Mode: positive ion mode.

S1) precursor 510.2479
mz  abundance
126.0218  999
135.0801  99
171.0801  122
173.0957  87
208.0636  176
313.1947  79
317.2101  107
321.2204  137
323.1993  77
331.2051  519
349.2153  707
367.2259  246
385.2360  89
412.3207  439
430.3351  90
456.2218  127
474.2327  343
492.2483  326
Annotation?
Tentative composition C26H40NO7S+. Retention 10.3 min.
Peaks: 126.0218 = C2H8NO3S+; 135.0801 = C9H11O+; 171.0801 = C12H11O+; 173.0957 = C12H13O+; 208.0636 = C7H14NO4S+; 313.1947 = C24H25+ loss of C2H15NO7S; 317.2101 = C20H29O3+ loss of C6H11NO4S; 321.2204 = C23H29O+ loss of C3H11NO6S; 323.1993 = C22H27O2+ loss of C4H13NO5S; 331.2051 = C24H27O+ loss of C2H13NO6S; 349.2153 = C24H29O2+ loss of C2H11NO5S; 367.2259 = C24H31O3+ loss of C2H9NO4S; 385.2360 = C24H33O4+ loss of C2H7NO3S

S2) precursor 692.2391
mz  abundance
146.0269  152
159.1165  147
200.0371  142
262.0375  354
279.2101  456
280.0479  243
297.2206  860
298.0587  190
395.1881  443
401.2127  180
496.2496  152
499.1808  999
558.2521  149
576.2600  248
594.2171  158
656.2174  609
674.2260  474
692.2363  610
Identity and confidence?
Tentative formulas, best first: C37H39N3NaO7S+ 0.44. Mass differences fit 2 H2O to 656.2174. By mass alone: 159.1165 C12H15+. Retention 10.3 min.

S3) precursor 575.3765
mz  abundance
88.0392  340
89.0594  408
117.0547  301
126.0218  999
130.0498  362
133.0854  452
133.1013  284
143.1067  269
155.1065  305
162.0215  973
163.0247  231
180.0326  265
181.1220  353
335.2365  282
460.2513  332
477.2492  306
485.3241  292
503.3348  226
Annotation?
By mass alone: 155.1065 C9H15O2+, 143.1067 C8H15O2+, 133.1013 C10H13+, 133.0854 C6H13O3+, 130.0498 C5H8NO3+, 117.0547 C5H9O3+, 89.0594 C4H9O2+, 88.0392 C3H6NO2+. Possible markers: 133.0854 (polyethylene glycol unit), 89.0594 (polyethylene glycol unit). Retention 10.3 min.

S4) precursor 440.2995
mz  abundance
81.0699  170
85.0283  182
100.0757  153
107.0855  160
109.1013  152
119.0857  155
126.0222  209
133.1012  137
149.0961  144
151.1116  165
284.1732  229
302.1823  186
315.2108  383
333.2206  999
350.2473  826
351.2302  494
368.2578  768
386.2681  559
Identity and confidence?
Tentative composition C24H42NO6+. The call may need more than this one scan. Retention 10.3 min.
Peaks: 81.0699 = C6H9+; 85.0283 = C4H5O2+; 107.0855 = C8H11+; 109.1013 = C8H13+; 119.0857 = C9H11+; 133.1012 = C10H13+; 149.0961 = C10H13O+; 151.1116 = C10H15O+; 350.2473 = C24H32NO+ loss of H10O5; 351.2302 = C24H31O2+ loss of H11NO4; 368.2578 = C24H34NO2+ loss of H8O4; 386.2681 = C24H36NO3+ loss of 3 H2O

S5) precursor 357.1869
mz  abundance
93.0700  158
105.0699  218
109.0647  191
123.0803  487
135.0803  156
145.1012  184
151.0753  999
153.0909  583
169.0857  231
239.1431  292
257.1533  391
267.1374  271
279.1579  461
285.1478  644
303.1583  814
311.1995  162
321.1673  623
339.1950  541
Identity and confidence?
By mass alone: 151.0753 C9H11O2+, 145.1012 C11H13+, 135.0803 C9H11O+, 123.0803 C8H11O+, 109.0647 C7H9O+, 105.0699 C8H9+, 93.0700 C7H9+. Retention 10.4 min.

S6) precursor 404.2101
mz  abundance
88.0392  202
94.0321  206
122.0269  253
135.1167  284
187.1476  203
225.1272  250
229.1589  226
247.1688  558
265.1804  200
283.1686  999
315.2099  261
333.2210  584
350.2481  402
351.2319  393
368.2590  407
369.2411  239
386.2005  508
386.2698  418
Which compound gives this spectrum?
Mass differences fit H2O to 386.2005. By mass alone: 135.1167 C10H15+, 88.0392 C3H6NO2+. Retention 10.4 min.

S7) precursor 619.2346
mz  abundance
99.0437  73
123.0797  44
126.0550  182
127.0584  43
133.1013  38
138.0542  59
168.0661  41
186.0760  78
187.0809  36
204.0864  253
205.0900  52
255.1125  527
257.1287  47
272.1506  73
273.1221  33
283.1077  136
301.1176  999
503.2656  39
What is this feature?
By mass alone: 126.0550 C6H8NO2+, 99.0437 C5H7O2+. Retention 10.4 min.

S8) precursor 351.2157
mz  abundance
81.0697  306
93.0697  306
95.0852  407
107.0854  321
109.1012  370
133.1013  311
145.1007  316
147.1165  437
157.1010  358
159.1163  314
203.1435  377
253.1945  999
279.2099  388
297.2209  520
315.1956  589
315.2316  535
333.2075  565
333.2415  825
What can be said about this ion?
C20H31O5+; most likely C20H30O5 as [M+H]+. No structure assigned. Retention 10.4 min.
Peaks: 81.0697 = C6H9+; 93.0697 = C7H9+; 95.0852 = C7H11+; 107.0854 = C8H11+; 109.1012 = C8H13+; 133.1013 = C10H13+; 145.1007 = C11H13+; 147.1165 = C11H15+; 157.1010 = C12H13+ loss of C8H18O5; 159.1163 = C12H15+ loss of C8H16O5; 203.1435 = C14H19O+ loss of C6H12O4; 253.1945 = C19H25+ loss of CH6O5; 315.1956 = C20H27O3+ loss of 2 H2O

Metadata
Species: Homo sapiens
Preparation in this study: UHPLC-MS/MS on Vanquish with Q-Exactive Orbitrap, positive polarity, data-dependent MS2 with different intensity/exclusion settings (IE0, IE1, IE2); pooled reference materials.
Material: meconium
Method: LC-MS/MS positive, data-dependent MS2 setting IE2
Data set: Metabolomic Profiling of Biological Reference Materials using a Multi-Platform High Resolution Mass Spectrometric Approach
